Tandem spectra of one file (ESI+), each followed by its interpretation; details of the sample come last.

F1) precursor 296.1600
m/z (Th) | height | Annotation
70.065 | 12 | C4H8N+
72.081 | 9 | C4H10N+
84.044 | 8 | C4H6NO+
84.081 | 29 | C5H10N+
86.096 | 42 | C5H12N+
100.076 | 7 | C5H10NO+
120.081 | 25 | C8H10N+
130.087 | 7 | C6H12NO2+
136.076 | 19 | C8H10NO+
166.062 | 10 | C7H8N3O2+
166.089 | 12 | 
191.118 | 100 | C11H15N2O+
192.121 | 15 | 
254.150 | 22 | C12H20N3O3+
Call: Likely formula C14H18N2O4 ([M+NH4]+, ion C14H22N3O4+). RT = 1.4 min.
Candidates for C14H18N2O4 [M+NH4]+, with the chance of each: 2-(2-acetamidopropanoylamino)-3-phenylpropanoic acid, CC(=O)NC(C)C(=O)NC(Cc1ccccc1)C(=O)O: 10%; other: 90%

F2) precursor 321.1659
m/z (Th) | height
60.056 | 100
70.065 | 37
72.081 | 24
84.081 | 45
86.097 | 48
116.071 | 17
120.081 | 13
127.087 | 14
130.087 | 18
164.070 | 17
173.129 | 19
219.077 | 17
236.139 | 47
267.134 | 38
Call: Neutral losses: 3 H2O to 267.134. Fragments with one fitting formula: 120.081 C8H10N+, 116.071 C5H10NO2+, 86.097 C5H12N+, 84.081 C5H10N+, 72.081 C4H10N+, 70.065 C4H8N+. Tentative formulas, best first: C14H29N2O2S2+, score 0.23. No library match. RT = 0.6 min

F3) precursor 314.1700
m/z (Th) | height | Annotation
70.065 | 100 | C4H8N+
72.081 | 55 | C4H10N+
84.081 | 76 | C5H10N+
86.097 | 80 | C5H12N+
110.072 | 26 | C5H8N3+
114.066 | 44 | C4H8N3O+
116.071 | 59 | C5H10NO2+
129.102 | 20 | C6H13N2O+
130.087 | 20 | C6H12NO2+
156.079 | 25 | 
168.077 | 31 | C7H10N3O2+
214.083 | 34 | C8H12N3O4+
268.165 | 49 | C13H22N3O3+
314.173 | 83 | precursor
Call: Tentative composition C14H24N3O5+. This ion alone may not settle the call. RT = 1.0 min

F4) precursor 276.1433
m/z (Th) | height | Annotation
84.081 | 40 | C5H10N+
86.097 | 89 | C5H12N+
88.039 | 31 | C3H6NO2+
126.055 | 27 | C6H8NO2+
128.107 | 19 | C7H14NO+
132.102 | 43 | C6H14NO2+
138.055 | 81 | C7H8NO2+
144.066 | 20 | C6H10NO3+
164.107 | 31 | C10H14NO+
212.128 | 25 | C11H18NO3+
223.144 | 100 | 
230.139 | 88 | C11H20NO4+
258.133 | 67 | C12H20NO5+
276.143 | 71 | precursor
Call: Ion formula C12H22NO6+; adduct and structure open. RT = 0.4 min.
Candidates for C12H23NO7 [M+H-H2O]+, with the chance of each: CC(C)CC(NC(C=O)C(O)C(O)C(O)CO)C(=O)O: 24%; CC(C)CC(NCC(=O)C(O)C(O)C(O)CO)C(=O)O: 6%; other: 70%

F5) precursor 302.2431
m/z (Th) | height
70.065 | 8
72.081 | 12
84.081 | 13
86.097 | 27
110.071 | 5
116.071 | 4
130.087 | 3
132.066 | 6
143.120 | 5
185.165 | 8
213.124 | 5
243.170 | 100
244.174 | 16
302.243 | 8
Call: Neutral losses: C3H9N to 243.170. Fragments with one fitting formula: 132.066 C5H10NO3+, 86.097 C5H12N+, 84.081 C5H10N+, 72.081 C4H10N+, 70.065 C4H8N+. Tentative formulas, best first: C15H32N3O3+, score 0.16. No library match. RT = 0.7 min

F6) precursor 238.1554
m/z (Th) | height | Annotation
58.066 | 100 | C3H8N+
72.081 | 74 | C4H10N+
84.081 | 33 | C5H10N+
86.097 | 24 | C5H12N+
101.107 | 51 | C5H13N2+
109.076 | 24 | C6H9N2+
132.081 | 18 | C9H10N+
136.076 | 59 | C8H10NO+
140.035 | 43 | 
150.055 | 37 | C8H8NO2+
176.071 | 38 | 
192.102 | 25 | C11H14NO2+
224.090 | 33 | 
238.156 | 39 | precursor
Call: Likely formula C12H19N3O2 ([M+H]+, ion C12H20N3O2+). RT = 0.5 min

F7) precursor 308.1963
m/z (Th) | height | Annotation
60.045 | 8 | C2H6NO+
70.065 | 14 | C4H8N+
72.081 | 9 | C4H10N+
84.045 | 7 | C4H6NO+
84.081 | 45 | C5H10N+
86.097 | 25 | C5H12N+
116.071 | 10 | C5H10NO2+
120.081 | 8 | C8H10N+
126.092 | 13 | C7H12NO+
130.087 | 27 | C6H12NO2+
137.108 | 20 | C8H13N2+
188.072 | 7 | 
290.160 | 6 | 
308.196 | 100 | precursor
Call: Tentative composition C16H26N3O3+. This ion alone may not settle the call. RT = 0.9 min

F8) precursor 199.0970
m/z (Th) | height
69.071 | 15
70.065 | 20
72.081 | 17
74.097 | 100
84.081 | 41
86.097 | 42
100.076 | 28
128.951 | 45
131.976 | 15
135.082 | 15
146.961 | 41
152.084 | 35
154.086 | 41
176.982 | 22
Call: Neutral losses: CH2O2 + H2O to 135.082. Fragments with one fitting formula: 70.065 C4H8N+, 69.071 C5H9+. No formula scored well. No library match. RT = 1.4 min

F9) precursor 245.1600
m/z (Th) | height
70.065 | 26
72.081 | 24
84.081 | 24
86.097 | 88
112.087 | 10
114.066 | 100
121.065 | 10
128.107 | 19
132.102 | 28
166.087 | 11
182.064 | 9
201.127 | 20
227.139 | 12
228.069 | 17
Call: Fragments with one fitting formula: 86.097 C5H12N+, 84.081 C5H10N+, 72.081 C4H10N+, 70.065 C4H8N+. Tentative formulas, best first: C10H21N4O3+, score 0.16. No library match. RT = 1.0 min

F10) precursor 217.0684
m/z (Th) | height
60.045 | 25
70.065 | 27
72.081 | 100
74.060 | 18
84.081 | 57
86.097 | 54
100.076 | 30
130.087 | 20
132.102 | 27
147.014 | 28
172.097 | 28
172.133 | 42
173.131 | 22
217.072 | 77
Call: Fragments with one fitting formula: 74.060 C3H8NO+, 70.065 C4H8N+, 60.045 C2H6NO+. No formula scored well. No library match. RT = 0.8 min

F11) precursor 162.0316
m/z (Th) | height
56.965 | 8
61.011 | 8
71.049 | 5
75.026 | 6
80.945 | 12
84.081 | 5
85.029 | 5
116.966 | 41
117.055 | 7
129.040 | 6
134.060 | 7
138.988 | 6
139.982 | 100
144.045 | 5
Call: No formula scored well. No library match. RT = 1.5 min

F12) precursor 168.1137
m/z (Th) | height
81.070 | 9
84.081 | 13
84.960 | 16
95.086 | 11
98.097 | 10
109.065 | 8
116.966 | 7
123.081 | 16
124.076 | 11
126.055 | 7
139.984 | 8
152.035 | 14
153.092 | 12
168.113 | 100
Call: Tentative composition C8H14N3O+. This scan alone may not settle the call. RT = 1.5 min

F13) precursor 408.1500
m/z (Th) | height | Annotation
70.065 | 13 | C4H8N+
72.081 | 18 | C4H10N+
84.081 | 18 | C5H10N+
86.097 | 18 | C5H12N+
120.082 | 18 | 
134.062 | 14 | 
150.057 | 16 | 
151.039 | 37 | C8H7O3+
178.053 | 24 | 
179.034 | 100 | C9H7O4+
182.045 | 15 | C8H8NO4+
196.064 | 19 | 
238.075 | 18 | 
358.114 | 23 | C15H20NO9+
Call: Likely formula C16H25NO11 ([M+H]+, ion C16H26NO11+). RT = 1.3 min.
Candidates for C16H25NO11 [M+H]+, with the chance of each: COC1(C(=O)O)CC(O)C(NC(C)=O)C(C(OC(C)=O)C(O)COC(C)=O)O1 (in silico): 8%; COC1(C(=O)O)CC(OC(C)=O)C(NC(C)=O)C(C(O)C(O)COC(C)=O)O1: 4%; other: 88%

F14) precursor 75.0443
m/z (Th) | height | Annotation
56.050 | 19 | 
57.034 | 100 | C3H5O+
58.037 | 5 | 
58.066 | 7 | 
59.522 | 10 | 
60.022 | 22 | 
60.520 | 34 | 
60.996 | 5 | 
68.527 | 4 | 
69.027 | 9 | 
69.526 | 17 | 
71.530 | 21 | 
72.028 | 27 | 
75.044 | 74 | precursor
Call: Likely formula C3H6O2 ([M+H]+, ion C3H7O2+). RT = 0.6 min.
Candidates for C3H6O2 [M+H]+, with the chance of each: Hydroxyacetone, CC(=O)CO: 24%; propionate, CCC(=O)O: 10%; Reuterin, O=CCCO: 7%; oxido(propylidene)oxidanium, CCC=[O+][O-]: 4%; other: 55%

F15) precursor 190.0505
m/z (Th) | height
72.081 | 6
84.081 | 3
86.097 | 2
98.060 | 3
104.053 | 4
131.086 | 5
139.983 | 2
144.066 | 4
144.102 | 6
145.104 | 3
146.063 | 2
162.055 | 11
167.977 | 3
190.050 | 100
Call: Tentative composition C10H8NO3+. This scan alone may not settle the call. RT = 1.3 min

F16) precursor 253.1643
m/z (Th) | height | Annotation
70.065 | 37 | C4H8N+
72.081 | 19 | C4H10N+
84.081 | 100 | C5H10N+
86.097 | 57 | C5H12N+
110.071 | 23 | C5H8N3+
120.082 | 29 | 
121.065 | 24 | C8H9O+
129.104 | 18 | 
130.086 | 31 | C6H12NO2+
137.046 | 34 | C5H5N4O+
140.035 | 92 | 
148.112 | 24 | C10H14N+
195.113 | 22 | C10H15N2O2+
237.164 | 21 | 
Call: Tentative composition C12H21N4O2+. This spectrum alone may not be enough to confirm it. RT = 0.6 min

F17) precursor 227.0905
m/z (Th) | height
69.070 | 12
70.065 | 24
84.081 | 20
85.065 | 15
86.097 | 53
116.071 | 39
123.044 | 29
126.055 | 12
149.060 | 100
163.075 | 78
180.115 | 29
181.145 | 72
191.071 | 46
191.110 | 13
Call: Neutral losses: 2 H2O to 191.071, CH2O2 + H2O to 163.075. Fragments with one fitting formula: 116.071 C5H10NO2+, 84.081 C5H10N+, 70.065 C4H8N+, 69.070 C5H9+. No formula scored well. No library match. RT = 1.5 min

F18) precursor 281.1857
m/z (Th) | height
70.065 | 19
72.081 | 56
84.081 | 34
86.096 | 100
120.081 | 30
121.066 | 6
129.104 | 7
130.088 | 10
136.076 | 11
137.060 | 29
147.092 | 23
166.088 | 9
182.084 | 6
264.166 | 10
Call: Tentative formulas, best first: C15H25N2O3+, score 0.52. The first would be C15H24N2O3 as [M+H]+. Under C15H25N2O3+: fragment formulas: 147.092 C9H11N2+, 137.060 C8H9O2+, 136.076 C8H10NO+, 120.081 C8H10N+, 86.096 C5H12N+, 84.081 C5H10N+, 72.081 C4H10N+, 70.065 C4H8N+. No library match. RT = 1.4 min

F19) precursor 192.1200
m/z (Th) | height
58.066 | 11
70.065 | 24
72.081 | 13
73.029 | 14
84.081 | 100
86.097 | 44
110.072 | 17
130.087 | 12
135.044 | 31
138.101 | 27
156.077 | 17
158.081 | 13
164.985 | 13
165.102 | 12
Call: No formula scored well. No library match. RT = 0.6 min

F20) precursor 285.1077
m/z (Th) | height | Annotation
70.065 | 64 | C4H8N+
72.081 | 38 | C4H10N+
84.081 | 100 | C5H10N+
86.097 | 46 | C5H12N+
116.071 | 35 | C5H10NO2+
130.087 | 43 | C6H12NO2+
152.059 | 33 | C7H8N2O2+•
180.066 | 43 | C9H10NO3+
182.081 | 33 | C9H12NO3+
208.061 | 95 | C10H10NO4+
222.076 | 31 | C11H12NO4+
225.087 | 41 | C10H13N2O4+
232.061 | 33 | C12H10NO4+
250.071 | 80 | C12H12NO5+
Call: Tentative composition C12H17N2O6+. RT = 0.7 min

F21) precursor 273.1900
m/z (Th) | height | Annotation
70.065 | 45 | C4H8N+
72.081 | 49 | C4H10N+
84.081 | 63 | C5H10N+
86.097 | 90 | C5H12N+
113.000 | 19 | 
116.071 | 43 | C5H10NO2+
129.103 | 34 | C6H13N2O+
130.087 | 18 | C6H12NO2+
157.043 | 26 | 
157.134 | 44 | C8H17N2O+
159.028 | 18 | 
185.129 | 19 | C9H17N2O2+
186.113 | 21 | C9H16NO3+
273.192 | 100 | precursor
Call: Tentative composition C12H25N4O3+. RT = 0.7 min

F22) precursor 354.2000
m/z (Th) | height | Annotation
70.065 | 41 | C4H8N+
72.081 | 18 | C4H10N+
84.081 | 38 | C5H10N+
86.097 | 39 | C5H12N+
110.071 | 44 | C5H8N3+
114.067 | 13 | C4H8N3O+
116.071 | 20 | C5H10NO2+
120.082 | 11 | 
129.103 | 11 | C6H13N2O+
130.099 | 16 | 
136.078 | 11 | 
156.079 | 16 | 
308.196 | 33 | C16H26N3O3+
354.203 | 100 | precursor
Call: Likely formula C17H27N3O5 ([M+H]+, ion C17H28N3O5+). RT = 1.5 min

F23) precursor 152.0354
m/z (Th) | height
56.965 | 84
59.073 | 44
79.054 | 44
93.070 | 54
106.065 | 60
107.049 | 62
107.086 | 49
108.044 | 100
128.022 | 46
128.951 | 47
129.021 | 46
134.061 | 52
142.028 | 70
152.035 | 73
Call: No formula scored well. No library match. RT = 1.5 min

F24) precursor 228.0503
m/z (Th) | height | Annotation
70.065 | 50 | 
72.081 | 14 | 
84.045 | 26 | C4H6NO+
84.081 | 17 | 
86.097 | 65 | 
116.071 | 100 | 
130.087 | 11 | 
138.055 | 24 | C7H8NO2+
139.039 | 86 | C7H7O3+
154.050 | 42 | C7H8NO3+
168.029 | 11 | C7H6NO4+
182.045 | 33 | C8H8NO4+
200.056 | 18 | C8H10NO5+
228.050 | 64 | precursor
Call: Ion formula C9H10NO6+; adduct and structure open. RT = 0.7 min

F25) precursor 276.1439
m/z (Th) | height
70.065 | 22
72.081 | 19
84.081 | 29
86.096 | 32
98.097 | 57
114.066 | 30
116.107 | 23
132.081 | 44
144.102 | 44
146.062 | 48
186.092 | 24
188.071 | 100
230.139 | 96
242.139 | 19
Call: Neutral losses: CH2O2 to 230.139, C5H8O4 to 144.102. Fragments with one fitting formula: 132.081 C9H10N+, 98.097 C6H12N+, 86.096 C5H12N+, 84.081 C5H10N+, 72.081 C4H10N+, 70.065 C4H8N+. No formula scored well. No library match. RT = 1.4 min

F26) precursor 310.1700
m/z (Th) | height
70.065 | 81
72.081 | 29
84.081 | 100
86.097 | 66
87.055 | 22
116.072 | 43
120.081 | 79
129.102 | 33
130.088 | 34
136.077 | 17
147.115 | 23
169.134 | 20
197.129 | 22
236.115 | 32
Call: Fragments with one fitting formula: 120.081 C8H10N+, 87.055 C3H7N2O+, 86.097 C5H12N+, 84.081 C5H10N+, 72.081 C4H10N+, 70.065 C4H8N+. No formula scored well. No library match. RT = 1.4 min

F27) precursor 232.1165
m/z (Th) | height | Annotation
70.065 | 9 | C4H8N+
72.081 | 22 | C4H10N+
84.081 | 11 | C5H10N+
86.097 | 100 | C5H12N+
100.076 | 5 | C5H10NO+
102.055 | 6 | C4H8NO2+
116.071 | 7 | C5H10NO2+
120.066 | 6 | C4H10NO3+
128.071 | 7 | C6H10NO2+
131.058 | 4 | 
168.102 | 8 | C9H14NO2+
186.113 | 28 | C9H16NO3+
214.107 | 10 | C10H16NO4+
232.118 | 15 | precursor
Call: Likely formula C10H17NO5 ([M+H]+, ion C10H18NO5+). This scan alone may not settle the call. RT = 0.4 min

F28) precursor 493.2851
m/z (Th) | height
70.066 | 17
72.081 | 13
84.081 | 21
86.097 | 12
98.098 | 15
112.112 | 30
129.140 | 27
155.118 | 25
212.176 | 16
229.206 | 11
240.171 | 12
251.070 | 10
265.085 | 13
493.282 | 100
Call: Fragments with one fitting formula: 112.112 C7H14N+, 98.098 C6H12N+, 86.097 C5H12N+, 84.081 C5H10N+, 72.081 C4H10N+, 70.066 C4H8N+. No formula scored well. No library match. RT = 1.5 min

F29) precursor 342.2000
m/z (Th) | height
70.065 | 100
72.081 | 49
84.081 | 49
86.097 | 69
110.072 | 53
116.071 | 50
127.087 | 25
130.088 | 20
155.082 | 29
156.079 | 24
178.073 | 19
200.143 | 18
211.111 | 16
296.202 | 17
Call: Fragments with one fitting formula: 116.071 C5H10NO2+, 86.097 C5H12N+, 84.081 C5H10N+, 72.081 C4H10N+, 70.065 C4H8N+. No formula scored well. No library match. RT = 1.0 min

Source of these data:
Source: Mus musculus
Mass spectrometer: Q Exactive
Method: RPLC positive mode Q Exactive
Health: obstructive sleep apnea model
Material: feces
Treatment: intermittent hypoxia and hypercapnia
Time: age 10 weeks
Genotype: Ldlr knockout
Medium: high-fat diet
Dataset: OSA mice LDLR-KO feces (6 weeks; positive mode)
